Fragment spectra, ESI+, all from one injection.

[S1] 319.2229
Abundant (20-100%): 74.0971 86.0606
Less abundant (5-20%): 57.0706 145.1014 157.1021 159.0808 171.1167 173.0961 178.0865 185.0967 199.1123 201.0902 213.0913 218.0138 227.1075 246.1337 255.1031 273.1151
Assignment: Best ion formula, uncertain: C15H31N2O5+. Another ion of the same compound would help confirm this. Confidence 0.58. Elutes at 177 s.
Peak formulas, by exact mass: 57.0706 C4H9+; 74.0971 C4H12N+; 86.0606 C4H8NO+; 145.1014 C11H13+; 157.1021 C12H13+; 159.0808 C11H11O+; 171.1167 C13H15+; 173.0961 C12H13O+; 246.1337 C11H20NO5+ (C4H11N lost)

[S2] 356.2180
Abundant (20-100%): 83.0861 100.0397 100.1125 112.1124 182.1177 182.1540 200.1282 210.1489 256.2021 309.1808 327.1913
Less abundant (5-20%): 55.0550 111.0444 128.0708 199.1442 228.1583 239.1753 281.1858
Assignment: Best ion formula, uncertain: C17H30N3O5+. Confidence 0.56. Elutes at 191 s.
Peak formulas, by exact mass: 55.0550 C4H7+; 83.0861 C6H11+; 100.0397 C4H6NO2+; 100.1125 C6H14N+; 111.0444 C6H7O2+; 112.1124 C7H14N+; 128.0708 C6H10NO2+; 182.1177 C10H16NO2+; 182.1540 C11H20NO+; 199.1442 C10H19N2O2+; 200.1282 C10H18NO3+; 210.1489 C12H20NO2+; 239.1753 C13H23N2O2+; 256.2021 C13H26N3O2+

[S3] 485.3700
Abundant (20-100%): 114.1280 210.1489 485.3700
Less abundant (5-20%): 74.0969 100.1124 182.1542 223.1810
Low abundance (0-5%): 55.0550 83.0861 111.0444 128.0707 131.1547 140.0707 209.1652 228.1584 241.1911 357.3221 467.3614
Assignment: C25H49N4O5+; most likely C25H48N4O5 as [M+H]+. No structure assigned. Confidence 0.74. Elutes at 181 s.
Peak formulas, by exact mass: 55.0550 C4H7+; 74.0969 C4H12N+; 83.0861 C6H11+; 100.1124 C6H14N+; 111.0444 C6H7O2+; 114.1280 C7H16N+; 128.0707 C6H10NO2+; 131.1547 C7H19N2+; 140.0707 C7H10NO2+; 182.1542 C11H20NO+; 209.1652 C12H21N2O+; 210.1489 C12H20NO2+; 223.1810 C13H23N2O+; 241.1911 C13H25N2O2+; 467.3614 C25H47N4O4+ (H2O lost); 485.3700 C25H49N4O5+ (precursor)

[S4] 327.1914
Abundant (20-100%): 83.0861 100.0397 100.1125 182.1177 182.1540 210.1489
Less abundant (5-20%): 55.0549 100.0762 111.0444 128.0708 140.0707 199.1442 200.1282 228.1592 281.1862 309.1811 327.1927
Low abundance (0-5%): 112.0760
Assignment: Best ion formula, uncertain: C16H27N2O5+. Confidence 0.84. Elutes at 191 s.
Peak formulas, by exact mass: 55.0549 C4H7+; 83.0861 C6H11+; 100.0397 C4H6NO2+; 100.0762 C5H10NO+; 100.1125 C6H14N+; 111.0444 C6H7O2+; 112.0760 C6H10NO+; 128.0708 C6H10NO2+; 140.0707 C7H10NO2+; 182.1177 C10H16NO2+; 182.1540 C11H20NO+; 199.1442 C10H19N2O2+; 200.1282 C10H18NO3+; 210.1489 C12H20NO2+; 228.1592 C12H22NO3+ (C4H5NO2 lost); 281.1862 C15H25N2O3+ (CH2O2 lost); 309.1811 C16H25N2O4+ (H2O lost); 327.1927 C16H27N2O5+ (precursor)

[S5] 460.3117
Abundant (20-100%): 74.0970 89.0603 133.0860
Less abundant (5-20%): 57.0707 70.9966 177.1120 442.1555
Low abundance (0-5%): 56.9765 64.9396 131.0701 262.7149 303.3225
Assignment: Best ion formula, uncertain: C20H46NO10+. Confidence 0.57. Elutes at 187 s.
Peak formulas, by exact mass: 57.0707 C4H9+; 89.0603 C4H9O2+; 133.0860 C6H13O3+; 177.1120 C8H17O4+

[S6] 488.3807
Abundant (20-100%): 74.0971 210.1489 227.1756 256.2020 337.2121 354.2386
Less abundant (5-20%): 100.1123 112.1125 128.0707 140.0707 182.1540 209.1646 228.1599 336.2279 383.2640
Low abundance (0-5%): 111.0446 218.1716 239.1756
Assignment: Best ion formula, uncertain: C24H50N5O5+. Another ion of the same compound would help confirm this. Confidence 0.90. Elutes at 190 s.
Peak formulas, by exact mass: 74.0971 C4H12N+; 100.1123 C6H14N+; 111.0446 C6H7O2+; 112.1125 C7H14N+; 128.0707 C6H10NO2+; 140.0707 C7H10NO2+; 182.1540 C11H20NO+; 210.1489 C12H20NO2+; 227.1756 C12H23N2O2+; 228.1599 C12H22NO3+; 256.2020 C13H26N3O2+

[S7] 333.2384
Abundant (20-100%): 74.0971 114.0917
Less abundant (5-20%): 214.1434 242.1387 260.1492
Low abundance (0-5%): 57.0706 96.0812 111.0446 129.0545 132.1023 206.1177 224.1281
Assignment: C16H33N2O5+; most likely C16H29NO5 as [M+NH4]+. No structure assigned. Likely class: Fatty Acyls. Confidence 0.87. Elutes at 181 s.
Peak formulas, by exact mass: 57.0706 C4H9+; 74.0971 C4H12N+; 114.0917 C6H12NO+; 260.1492 C12H22NO5+ (C4H11N lost)

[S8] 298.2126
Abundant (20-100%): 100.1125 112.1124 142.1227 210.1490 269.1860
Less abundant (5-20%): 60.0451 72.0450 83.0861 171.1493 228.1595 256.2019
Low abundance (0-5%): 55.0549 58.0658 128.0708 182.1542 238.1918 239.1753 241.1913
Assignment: C15H28N3O3+; most likely C15H27N3O3 as [M+H]+. No structure assigned. A better scan would help confirm this. Confidence 0.81. Elutes at 185 s.
Peak formulas, by exact mass: 60.0451 C2H6NO+; 72.0450 C3H6NO+; 83.0861 C6H11+; 100.1125 C6H14N+; 112.1124 C7H14N+; 142.1227 C8H16NO+; 171.1493 C9H19N2O+; 182.1542 C11H20NO+; 210.1490 C12H20NO2+ (C3H8N2O lost); 228.1595 C12H22NO3+ (C3H6N2 lost); 256.2019 C13H26N3O2+ (C2H2O lost); 269.1860 C14H25N2O3+ (CH3N lost)

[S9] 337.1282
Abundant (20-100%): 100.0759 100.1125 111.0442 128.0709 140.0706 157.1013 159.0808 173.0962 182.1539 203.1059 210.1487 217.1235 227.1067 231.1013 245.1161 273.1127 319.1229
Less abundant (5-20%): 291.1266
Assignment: Best ion formula, uncertain: C17H21O7+. Confidence 0.67. Elutes at 188 s.
Peak formulas, by exact mass: 111.0442 C6H7O2+; 157.1013 C12H13+; 159.0808 C11H11O+; 173.0962 C12H13O+; 217.1235 C14H17O2+; 227.1067 C15H15O2+; 273.1127 C16H17O4+ (CH2O2 + H2O lost)

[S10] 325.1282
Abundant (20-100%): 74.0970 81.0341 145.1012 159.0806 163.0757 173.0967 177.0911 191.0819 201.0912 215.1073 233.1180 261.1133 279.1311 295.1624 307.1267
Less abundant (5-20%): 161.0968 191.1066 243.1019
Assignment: C16H21O7+; most likely C16H20O7 as [M+H]+. No structure assigned. Confidence 0.75. Elutes at 183 s.
Peak formulas, by exact mass: 81.0341 C5H5O+; 145.1012 C11H13+; 159.0806 C11H11O+; 161.0968 C11H13O+; 163.0757 C10H11O2+; 173.0967 C12H13O+; 177.0911 C11H13O2+; 191.1066 C12H15O2+; 201.0912 C13H13O2+; 215.1073 C14H15O2+; 233.1180 C14H17O3+ (C2H4O4 lost); 243.1019 C15H15O3+ (CH6O4 lost); 261.1133 C15H17O4+ (CH2O2 + H2O lost)

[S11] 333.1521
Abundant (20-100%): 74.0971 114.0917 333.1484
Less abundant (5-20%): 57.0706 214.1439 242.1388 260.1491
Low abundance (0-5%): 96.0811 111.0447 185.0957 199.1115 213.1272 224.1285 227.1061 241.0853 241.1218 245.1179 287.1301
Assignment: Fragments with one fitting formula: 114.0917 C6H12NO+, 74.0971 C4H12N+. No confident formula. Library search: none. Elutes at 179 s.

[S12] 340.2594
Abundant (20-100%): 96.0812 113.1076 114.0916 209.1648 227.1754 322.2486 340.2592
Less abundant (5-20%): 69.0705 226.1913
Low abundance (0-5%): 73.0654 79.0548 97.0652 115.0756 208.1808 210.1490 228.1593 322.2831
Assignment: Ion formula C18H34N3O3+; adduct and structure open. Confidence 0.99. Elutes at 183 s.
Peak formulas, by exact mass: 69.0705 C5H9+; 96.0812 C6H10N+; 113.1076 C6H13N2+; 114.0916 C6H12NO+; 209.1648 C12H21N2O+; 226.1913 C12H24N3O+; 227.1754 C12H23N2O2+; 228.1593 C12H22NO3+; 340.2592 C18H34N3O3+ (precursor)

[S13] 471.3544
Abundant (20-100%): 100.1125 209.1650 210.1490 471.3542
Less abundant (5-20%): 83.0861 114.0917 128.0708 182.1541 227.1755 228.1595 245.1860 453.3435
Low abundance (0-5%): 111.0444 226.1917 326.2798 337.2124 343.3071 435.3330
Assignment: Tentatively NCCCCCCNC(=O)CCCCC(=O)NCCCCCCNC(=O)CCCCC(=O)O or a related isomer (C24H46N4O5, [M+H]+). Confidence 0.52. Elutes at 175 s.
Structure candidates for C24H46N4O5 [M+H]+, most likely first: NCCCCCCNC(=O)CCCCC(=O)NCCCCCCNC(=O)CCCCC(=O)O, p=0.40; not listed, p=0.60
Peak formulas, by exact mass: 83.0861 C6H11+; 100.1125 C6H14N+; 111.0444 C6H7O2+; 114.0917 C6H12NO+; 128.0708 C6H10NO2+; 182.1541 C11H20NO+; 209.1650 C12H21N2O+; 210.1490 C12H20NO2+; 226.1917 C12H24N3O+; 227.1755 C12H23N2O2+; 228.1595 C12H22NO3+; 245.1860 C12H25N2O3+; 343.3071 C18H39N4O2+; 471.3542 C24H47N4O5+ (precursor)

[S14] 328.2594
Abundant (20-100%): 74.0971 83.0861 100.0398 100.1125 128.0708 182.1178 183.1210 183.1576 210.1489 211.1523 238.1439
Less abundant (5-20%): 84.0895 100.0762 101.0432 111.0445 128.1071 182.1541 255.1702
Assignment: C17H34N3O3+; most likely C17H33N3O3 as [M+H]+. No structure assigned. Likely class: Fatty Acyls. A better scan would help confirm this. Confidence 0.82. Elutes at 191 s.
Structure candidates for C17H33N3O3 [M+H]+, most likely first: CCCCC(=O)NCCCCCC(=O)NCCCCCC(N)=O (in silico), p=0.12; not listed, p=0.88
Peak formulas, by exact mass: 74.0971 C4H12N+; 83.0861 C6H11+; 100.0398 C4H6NO2+; 100.0762 C5H10NO+; 100.1125 C6H14N+; 111.0445 C6H7O2+; 128.0708 C6H10NO2+; 128.1071 C7H14NO+; 182.1178 C10H16NO2+; 182.1541 C11H20NO+; 210.1489 C12H20NO2+

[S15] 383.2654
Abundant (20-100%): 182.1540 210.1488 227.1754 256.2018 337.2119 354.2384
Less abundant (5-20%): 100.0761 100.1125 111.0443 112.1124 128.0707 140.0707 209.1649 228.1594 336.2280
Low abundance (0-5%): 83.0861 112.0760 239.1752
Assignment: C19H35N4O4+; most likely C19H34N4O4 as [M+H]+. No structure assigned. Confidence 0.87. Elutes at 189 s.
Peak formulas, by exact mass: 100.0761 C5H10NO+; 100.1125 C6H14N+; 111.0443 C6H7O2+; 112.1124 C7H14N+; 128.0707 C6H10NO2+; 140.0707 C7H10NO2+; 182.1540 C11H20NO+; 209.1649 C12H21N2O+; 210.1488 C12H20NO2+; 227.1754 C12H23N2O2+; 228.1594 C12H22NO3+; 256.2018 C13H26N3O2+

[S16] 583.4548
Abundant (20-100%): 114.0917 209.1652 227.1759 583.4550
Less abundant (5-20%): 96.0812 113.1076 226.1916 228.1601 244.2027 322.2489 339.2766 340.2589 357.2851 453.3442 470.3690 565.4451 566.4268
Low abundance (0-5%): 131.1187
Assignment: C30H59N6O5+; most likely C30H58N6O5 as [M+H]+. No structure assigned. Confidence 0.72. Elutes at 178 s.
Peak formulas, by exact mass: 96.0812 C6H10N+; 113.1076 C6H13N2+; 114.0917 C6H12NO+; 131.1187 C6H15N2O+; 209.1652 C12H21N2O+; 226.1916 C12H24N3O+; 227.1759 C12H23N2O2+; 228.1601 C12H22NO3+; 244.2027 C12H26N3O2+; 322.2489 C16H30N6O+•; 339.2766 C18H35N4O2+; 340.2589 C16H32N6O2+•; 453.3442 C24H45N4O4+; 565.4451 C30H57N6O4+ (H2O lost); 583.4550 C30H59N6O5+ (precursor)

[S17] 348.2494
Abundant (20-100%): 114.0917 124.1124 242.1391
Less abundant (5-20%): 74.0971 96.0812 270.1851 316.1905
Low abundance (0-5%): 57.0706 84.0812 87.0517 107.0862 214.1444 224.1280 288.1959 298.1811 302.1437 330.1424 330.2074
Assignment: Best ion formula, uncertain: C16H34N3O5+. Another ion of the same compound would help confirm this. Confidence 0.69. Elutes at 175 s.
Peak formulas, by exact mass: 74.0971 C4H12N+; 96.0812 C6H10N+; 107.0862 C8H11+; 114.0917 C6H12NO+; 124.1124 C8H14N+

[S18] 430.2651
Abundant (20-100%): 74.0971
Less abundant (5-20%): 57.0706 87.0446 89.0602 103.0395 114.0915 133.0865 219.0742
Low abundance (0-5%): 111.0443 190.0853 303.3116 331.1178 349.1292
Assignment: Best ion formula, uncertain: C18H40NO10+. Confidence 0.78. Elutes at 177 s.
Peak formulas, by exact mass: 57.0706 C4H9+; 87.0446 C4H7O2+; 89.0602 C4H9O2+; 103.0395 C4H7O3+; 111.0443 C6H7O2+; 133.0865 C6H13O3+

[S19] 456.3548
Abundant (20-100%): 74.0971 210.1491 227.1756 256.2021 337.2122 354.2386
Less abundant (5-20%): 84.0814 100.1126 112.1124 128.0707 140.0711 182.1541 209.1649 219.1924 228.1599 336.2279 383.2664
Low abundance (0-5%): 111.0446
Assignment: Fragments with one fitting formula: 140.0711 C7H10NO2+, 128.0707 C6H10NO2+, 112.1124 C7H14N+, 100.1126 C6H14N+, 84.0814 C5H10N+, 74.0971 C4H12N+. No confident formula. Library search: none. Elutes at 179 s.

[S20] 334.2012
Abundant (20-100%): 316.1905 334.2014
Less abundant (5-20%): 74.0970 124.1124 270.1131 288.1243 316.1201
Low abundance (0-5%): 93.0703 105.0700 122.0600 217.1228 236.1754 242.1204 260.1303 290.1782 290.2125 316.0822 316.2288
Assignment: Ion formula C19H28NO4+; adduct and structure open. A better scan would help confirm this. Elutes at 185 s.

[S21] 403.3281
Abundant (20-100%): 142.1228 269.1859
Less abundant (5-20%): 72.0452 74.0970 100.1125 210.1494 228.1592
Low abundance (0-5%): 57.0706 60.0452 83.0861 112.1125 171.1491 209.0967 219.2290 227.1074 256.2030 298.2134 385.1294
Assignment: Fragments with one fitting formula: 142.1228 C8H16NO+, 100.1125 C6H14N+, 74.0970 C4H12N+. No confident formula. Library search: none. Elutes at 186 s.

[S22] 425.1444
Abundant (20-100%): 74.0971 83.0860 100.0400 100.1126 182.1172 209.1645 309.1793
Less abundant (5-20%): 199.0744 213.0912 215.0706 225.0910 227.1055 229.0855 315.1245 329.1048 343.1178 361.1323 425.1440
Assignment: Best ion formula, uncertain: C20H25O10+. Another ion of the same compound would help confirm this. Elutes at 174 s.

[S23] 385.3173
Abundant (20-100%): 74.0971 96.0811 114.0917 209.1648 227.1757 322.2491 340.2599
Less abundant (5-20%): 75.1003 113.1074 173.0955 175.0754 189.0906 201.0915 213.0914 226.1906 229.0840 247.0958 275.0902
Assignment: Mass differences fit C2H7N to 340.2599. Fragments with one fitting formula: 114.0917 C6H12NO+, 113.1074 C6H13N2+, 96.0811 C6H10N+, 74.0971 C4H12N+. Formula candidates: C20H41N4O3+ (score 0.16, explains 65%). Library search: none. Elutes at 184 s.

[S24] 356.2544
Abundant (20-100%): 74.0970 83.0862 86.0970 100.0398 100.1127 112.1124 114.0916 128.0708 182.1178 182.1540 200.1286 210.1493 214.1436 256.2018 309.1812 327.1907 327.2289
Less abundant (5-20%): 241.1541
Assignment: Best ion formula, uncertain: C18H34N3O4+. Confidence 0.57. Elutes at 189 s.
Peak formulas, by exact mass: 74.0970 C4H12N+; 83.0862 C6H11+; 86.0970 C5H12N+; 100.0398 C4H6NO2+; 100.1127 C6H14N+; 112.1124 C7H14N+; 114.0916 C6H12NO+; 128.0708 C6H10NO2+; 182.1178 C10H16NO2+; 182.1540 C11H20NO+; 200.1286 C10H18NO3+; 210.1493 C12H20NO2+; 214.1436 C11H20NO3+; 327.2289 C17H31N2O4+ (CH3N lost)

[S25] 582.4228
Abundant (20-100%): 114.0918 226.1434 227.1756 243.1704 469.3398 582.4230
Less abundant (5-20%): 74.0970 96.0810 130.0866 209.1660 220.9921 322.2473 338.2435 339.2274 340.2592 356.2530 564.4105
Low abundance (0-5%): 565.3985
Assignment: Best ion formula, uncertain: C30H56N5O6+. Confidence 0.55. Elutes at 185 s.
Peak formulas, by exact mass: 74.0970 C4H12N+; 96.0810 C6H10N+; 114.0918 C6H12NO+; 130.0866 C6H12NO2+; 209.1660 C12H21N2O+; 226.1434 C10H18N4O2+•; 227.1756 C12H23N2O2+; 243.1704 C12H23N2O3+; 339.2274 C16H29N5O3+•; 469.3398 C24H45N4O5+; 565.3985 C30H53N4O6+ (NH3 lost); 582.4230 C30H56N5O6+ (precursor)

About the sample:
Source given for the study: environmental samples
Instrument: Q Exactive HF
Preparation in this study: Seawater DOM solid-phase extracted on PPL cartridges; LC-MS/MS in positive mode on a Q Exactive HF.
Material: seawater dissolved organic matter
Setting: incubation experiment E2
Extract: PPL solid-phase extraction
Method: LC-MS/MS positive mode, Q Exactive HF
Project: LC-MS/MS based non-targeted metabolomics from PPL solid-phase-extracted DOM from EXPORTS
